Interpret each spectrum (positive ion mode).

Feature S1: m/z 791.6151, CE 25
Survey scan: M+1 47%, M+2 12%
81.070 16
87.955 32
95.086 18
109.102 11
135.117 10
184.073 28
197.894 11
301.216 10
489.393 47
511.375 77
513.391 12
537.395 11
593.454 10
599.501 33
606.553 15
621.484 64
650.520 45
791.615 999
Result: By mass alone: 135.117 C10H15+, 109.102 C8H13+, 95.086 C7H11+, 81.070 C6H9+. Observed at 14.1 min.

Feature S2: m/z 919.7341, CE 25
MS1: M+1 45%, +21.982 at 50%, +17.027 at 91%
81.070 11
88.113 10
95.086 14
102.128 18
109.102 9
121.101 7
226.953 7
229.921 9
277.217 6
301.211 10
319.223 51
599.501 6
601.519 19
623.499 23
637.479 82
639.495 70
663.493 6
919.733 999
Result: Tentative composition C57H100NaO7+. Observed at 14.1 min.
Annotated peaks: 81.070 C6H9+; 95.086 C7H11+; 109.102 C8H13+; 121.101 C9H13+; 277.217 C18H29O2+; 599.501 C37H68NaO4+; 637.479 C39H66NaO5+; 639.495 C39H68NaO5+; 919.733 precursor

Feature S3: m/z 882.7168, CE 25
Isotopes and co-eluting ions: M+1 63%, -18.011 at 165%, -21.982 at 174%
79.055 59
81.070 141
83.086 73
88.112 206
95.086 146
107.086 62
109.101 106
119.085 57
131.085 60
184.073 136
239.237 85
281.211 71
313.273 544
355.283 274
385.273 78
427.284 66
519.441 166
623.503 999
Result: By mass alone: 131.085 C10H11+, 119.085 C9H11+, 109.101 C8H13+, 107.086 C8H11+, 95.086 C7H11+, 88.112 C5H14N+, 83.086 C6H11+, 81.070 C6H9+, 79.055 C6H7+. Observed at 14.1 min.

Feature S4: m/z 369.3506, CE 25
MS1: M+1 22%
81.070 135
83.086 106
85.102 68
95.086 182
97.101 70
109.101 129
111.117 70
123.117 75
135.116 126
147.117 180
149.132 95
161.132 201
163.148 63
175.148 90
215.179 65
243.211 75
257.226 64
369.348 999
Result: By mass alone: 163.148 C12H19+, 149.132 C11H17+, 147.117 C11H15+, 135.116 C10H15+, 123.117 C9H15+, 111.117 C8H15+, 109.101 C8H13+, 97.101 C7H13+, 95.086 C7H11+, 85.102 C6H13+, 83.086 C6H11+, 81.070 C6H9+. Observed at 14.1 min.

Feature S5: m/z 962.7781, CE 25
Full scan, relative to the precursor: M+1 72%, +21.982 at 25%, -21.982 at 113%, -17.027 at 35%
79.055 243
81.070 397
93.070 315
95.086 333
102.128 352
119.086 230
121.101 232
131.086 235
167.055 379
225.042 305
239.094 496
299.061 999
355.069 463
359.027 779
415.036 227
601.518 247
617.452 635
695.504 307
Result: By mass alone: 131.086 C10H11+, 121.101 C9H13+, 119.086 C9H11+, 102.128 C6H16N+, 95.086 C7H11+, 93.070 C7H9+, 81.070 C6H9+, 79.055 C6H7+. Observed at 14.1 min.

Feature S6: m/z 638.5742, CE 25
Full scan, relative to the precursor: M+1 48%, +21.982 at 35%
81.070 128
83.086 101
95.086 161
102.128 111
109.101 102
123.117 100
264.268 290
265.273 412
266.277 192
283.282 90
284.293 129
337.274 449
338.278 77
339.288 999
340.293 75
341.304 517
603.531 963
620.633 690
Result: By mass alone: 123.117 C9H15+, 109.101 C8H13+, 102.128 C6H16N+, 95.086 C7H11+, 83.086 C6H11+, 81.070 C6H9+. Observed at 14.1 min.

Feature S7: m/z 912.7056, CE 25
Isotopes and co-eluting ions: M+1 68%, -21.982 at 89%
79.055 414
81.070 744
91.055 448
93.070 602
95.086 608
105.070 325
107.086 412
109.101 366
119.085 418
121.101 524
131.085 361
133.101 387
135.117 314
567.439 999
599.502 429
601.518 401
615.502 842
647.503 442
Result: Composition C59H94NO6+; not identified further. Class: Glycerolipids. Estimated probability 1.00. Observed at 14.1 min.
Annotated peaks: 79.055 C6H7+; 81.070 C6H9+; 91.055 C7H7+; 93.070 C7H9+; 95.086 C7H11+; 105.070 C8H9+; 107.086 C8H11+; 109.101 C8H13+; 119.085 C9H11+; 121.101 C9H13+; 131.085 C10H11+; 133.101 C10H13+; 135.117 C10H15+; 601.518 C39H69O4+; 647.503 C43H67O4+

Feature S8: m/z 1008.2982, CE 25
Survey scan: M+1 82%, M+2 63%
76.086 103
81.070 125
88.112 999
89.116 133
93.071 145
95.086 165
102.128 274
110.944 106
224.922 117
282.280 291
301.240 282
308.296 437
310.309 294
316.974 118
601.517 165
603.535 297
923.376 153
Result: By mass alone: 102.128 C6H16N+, 95.086 C7H11+, 93.071 C7H9+, 88.112 C5H14N+, 81.070 C6H9+. Observed at 14.2 min.

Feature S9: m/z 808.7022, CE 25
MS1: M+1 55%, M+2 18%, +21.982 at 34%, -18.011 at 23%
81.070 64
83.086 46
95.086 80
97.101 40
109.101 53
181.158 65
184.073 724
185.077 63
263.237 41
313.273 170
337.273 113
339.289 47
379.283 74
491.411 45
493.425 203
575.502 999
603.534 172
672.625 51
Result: By mass alone: 109.101 C8H13+, 95.086 C7H11+, 81.070 C6H9+. Observed at 14.2 min.

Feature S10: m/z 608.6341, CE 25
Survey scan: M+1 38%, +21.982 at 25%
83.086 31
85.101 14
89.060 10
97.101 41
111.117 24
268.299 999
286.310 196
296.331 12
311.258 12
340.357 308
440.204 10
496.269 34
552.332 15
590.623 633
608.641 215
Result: C40H82NO2+; most likely C40H81NO2 as [M+H]+. No structure assigned. Observed at 14.2 min.

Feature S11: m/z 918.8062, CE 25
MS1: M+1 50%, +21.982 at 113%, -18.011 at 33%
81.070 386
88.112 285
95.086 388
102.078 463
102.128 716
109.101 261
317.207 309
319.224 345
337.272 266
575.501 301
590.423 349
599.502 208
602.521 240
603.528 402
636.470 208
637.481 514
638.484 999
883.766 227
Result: By mass alone: 109.101 C8H13+, 102.128 C6H16N+, 95.086 C7H11+, 88.112 C5H14N+, 81.070 C6H9+. Observed at 14.2 min.

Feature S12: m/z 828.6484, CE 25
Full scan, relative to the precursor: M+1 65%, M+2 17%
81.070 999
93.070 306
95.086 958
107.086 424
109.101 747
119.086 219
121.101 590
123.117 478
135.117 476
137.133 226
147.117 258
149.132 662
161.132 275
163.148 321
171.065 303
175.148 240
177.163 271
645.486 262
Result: By mass alone: 163.148 C12H19+, 161.132 C12H17+, 149.132 C11H17+, 147.117 C11H15+, 137.133 C10H17+, 135.117 C10H15+, 123.117 C9H15+, 121.101 C9H13+, 119.086 C9H11+, 109.101 C8H13+, 107.086 C8H11+, 95.086 C7H11+, 93.070 C7H9+, 81.070 C6H9+. Observed at 14.2 min.

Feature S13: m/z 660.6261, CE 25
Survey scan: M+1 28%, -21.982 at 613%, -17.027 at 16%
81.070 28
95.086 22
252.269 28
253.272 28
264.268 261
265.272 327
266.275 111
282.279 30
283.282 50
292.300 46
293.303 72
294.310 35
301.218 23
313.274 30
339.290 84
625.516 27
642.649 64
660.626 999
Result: Composition C41H83NNaO3+; not identified further. This ion alone may not settle the call. Observed at 14.2 min.

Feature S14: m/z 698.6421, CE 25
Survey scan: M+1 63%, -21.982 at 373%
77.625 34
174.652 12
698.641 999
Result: Composition C44H85NNaO3+; not identified further. This ion alone may not settle the call. Observed at 14.2 min.

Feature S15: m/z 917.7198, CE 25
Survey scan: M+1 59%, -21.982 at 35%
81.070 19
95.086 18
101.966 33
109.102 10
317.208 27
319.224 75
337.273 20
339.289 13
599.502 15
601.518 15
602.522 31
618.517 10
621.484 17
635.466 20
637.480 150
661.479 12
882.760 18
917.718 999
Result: C57H98NaO7+; most likely C57H98O7 as [M+Na]+. No structure assigned. Estimated probability 0.77. Observed at 14.3 min.
Annotated peaks: 81.070 C6H9+; 95.086 C7H11+; 109.102 C8H13+; 317.208 C18H30NaO3+; 319.224 C18H32NaO3+; 339.289 C19H40NaO3+; 621.484 C39H66NaO4+; 637.480 C39H66NaO5+; 661.479 C41H66NaO5+; 917.718 precursor

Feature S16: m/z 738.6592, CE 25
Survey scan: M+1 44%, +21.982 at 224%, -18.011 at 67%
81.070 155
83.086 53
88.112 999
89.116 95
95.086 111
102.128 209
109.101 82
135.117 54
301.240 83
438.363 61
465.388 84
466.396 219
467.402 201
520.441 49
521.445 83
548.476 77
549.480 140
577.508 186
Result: By mass alone: 135.117 C10H15+, 109.101 C8H13+, 102.128 C6H16N+, 95.086 C7H11+, 88.112 C5H14N+, 83.086 C6H11+, 81.070 C6H9+. Observed at 14.3 min.

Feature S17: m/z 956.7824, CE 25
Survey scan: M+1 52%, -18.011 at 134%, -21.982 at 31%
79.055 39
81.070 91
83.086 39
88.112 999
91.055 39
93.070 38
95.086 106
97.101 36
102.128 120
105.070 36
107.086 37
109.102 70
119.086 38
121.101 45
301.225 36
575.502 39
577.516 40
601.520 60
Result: By mass alone: 109.102 C8H13+, 102.128 C6H16N+, 95.086 C7H11+, 88.112 C5H14N+, 81.070 C6H9+. Observed at 14.3 min.

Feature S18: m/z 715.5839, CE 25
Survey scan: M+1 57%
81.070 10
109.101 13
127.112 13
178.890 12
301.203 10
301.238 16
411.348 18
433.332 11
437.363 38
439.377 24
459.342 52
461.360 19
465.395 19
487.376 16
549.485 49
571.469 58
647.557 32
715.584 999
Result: Tentative composition C43H80NaO6+. Observed at 14.3 min.
Annotated peaks: 81.070 C6H9+; 109.101 C8H13+; 127.112 C8H15O+; 301.238 C17H33O4+; 411.348 C25H47O4+; 433.332 C27H45O4+; 439.377 C25H52NaO4+; 461.360 C27H50NaO4+; 465.395 C29H53O4+; 487.376 C29H52NaO4+; 549.485 C33H66NaO4+ loss of C10H14O2; 571.469 C35H64NaO4+ loss of C8H16O2; 647.557 C39H76NaO5+ loss of C4H4O; 715.584 precursor

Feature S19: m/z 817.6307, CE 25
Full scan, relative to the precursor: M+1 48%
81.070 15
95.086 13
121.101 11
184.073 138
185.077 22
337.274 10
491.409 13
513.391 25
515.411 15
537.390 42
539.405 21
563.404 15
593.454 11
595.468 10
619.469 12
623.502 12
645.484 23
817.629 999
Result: By mass alone: 121.101 C9H13+, 95.086 C7H11+, 81.070 C6H9+. Observed at 14.3 min.

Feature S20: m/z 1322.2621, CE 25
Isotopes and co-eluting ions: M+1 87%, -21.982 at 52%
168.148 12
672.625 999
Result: Composition C84H166N2NaO6+; not identified further. This ion alone may not settle the call. Much of the strong signal is not assigned to this ion. Observed at 14.3 min.

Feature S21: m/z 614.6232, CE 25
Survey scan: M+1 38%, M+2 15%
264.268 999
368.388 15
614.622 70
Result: Tentative composition C42H80NO+. This ion alone may not settle the call. Observed at 14.3 min.

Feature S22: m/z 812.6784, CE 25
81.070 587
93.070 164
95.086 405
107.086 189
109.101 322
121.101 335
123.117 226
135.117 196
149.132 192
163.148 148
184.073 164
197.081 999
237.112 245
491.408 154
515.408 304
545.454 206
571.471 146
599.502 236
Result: C51H90NO6+; most likely C51H86O6 as [M+NH4]+. No structure assigned. Estimated probability 0.90. The spectrum may be mixed. Observed at 14.3 min.
Annotated peaks: 81.070 C6H9+; 93.070 C7H9+; 95.086 C7H11+; 107.086 C8H11+; 109.101 C8H13+; 121.101 C9H13+; 123.117 C9H15+; 135.117 C10H15+; 149.132 C11H17+; 163.148 C12H19+; 184.073 C9H12O4+•; 197.081 C10H13O4+; 237.112 C13H17O4+; 491.408 C31H55O4+; 571.471 C37H63O4+; 599.502 C39H67O4+

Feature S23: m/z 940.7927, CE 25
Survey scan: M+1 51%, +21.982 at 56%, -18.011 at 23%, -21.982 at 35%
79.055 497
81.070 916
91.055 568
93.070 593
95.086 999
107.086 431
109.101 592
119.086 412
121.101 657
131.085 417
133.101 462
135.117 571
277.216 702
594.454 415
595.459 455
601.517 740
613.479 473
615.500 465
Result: Tentative composition C59H106NO7+. This scan alone may not settle the call. Estimated probability 0.81. Observed at 14.3 min.
Annotated peaks: 79.055 C6H7+; 81.070 C6H9+; 91.055 C7H7+; 93.070 C7H9+; 95.086 C7H11+; 107.086 C8H11+; 109.101 C8H13+; 119.086 C9H11+; 121.101 C9H13+; 131.085 C10H11+; 133.101 C10H13+; 135.117 C10H15+; 277.216 C18H29O2+; 595.459 C35H63O7+; 615.500 C39H67O5+

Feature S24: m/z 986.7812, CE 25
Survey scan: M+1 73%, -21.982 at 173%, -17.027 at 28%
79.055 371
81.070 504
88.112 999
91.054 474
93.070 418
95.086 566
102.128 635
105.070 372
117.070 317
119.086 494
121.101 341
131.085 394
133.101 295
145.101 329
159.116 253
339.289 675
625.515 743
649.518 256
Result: By mass alone: 159.116 C12H15+, 145.101 C11H13+, 133.101 C10H13+, 131.085 C10H11+, 121.101 C9H13+, 119.086 C9H11+, 117.070 C9H9+, 105.070 C8H9+, 102.128 C6H16N+, 95.086 C7H11+, 93.070 C7H9+, 91.054 C7H7+, 88.112 C5H14N+, 81.070 C6H9+, 79.055 C6H7+. Possible markers: 91.054 (benzyl or tropylium). Observed at 14.3 min.

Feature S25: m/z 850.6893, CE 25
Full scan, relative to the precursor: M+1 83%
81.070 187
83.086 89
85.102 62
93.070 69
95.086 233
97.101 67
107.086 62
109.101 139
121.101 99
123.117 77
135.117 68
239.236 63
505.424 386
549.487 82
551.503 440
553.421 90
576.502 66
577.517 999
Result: Tentative composition C54H92NO6+. Estimated probability 0.75. Observed at 14.3 min.
Annotated peaks: 81.070 C6H9+; 83.086 C6H11+; 85.102 C6H13+; 93.070 C7H9+; 95.086 C7H11+; 97.101 C7H13+; 107.086 C8H11+; 109.101 C8H13+; 121.101 C9H13+; 123.117 C9H15+; 135.117 C10H15+; 505.424 C32H57O4+; 549.487 C35H65O4+; 551.503 C35H67O4+; 576.502 C36H66NO4+

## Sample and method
Acquired on: Thermo Q Exactive Plus Orbitrap
Method: positive mode, reversed phase C18
Run type: pooled QC
Sample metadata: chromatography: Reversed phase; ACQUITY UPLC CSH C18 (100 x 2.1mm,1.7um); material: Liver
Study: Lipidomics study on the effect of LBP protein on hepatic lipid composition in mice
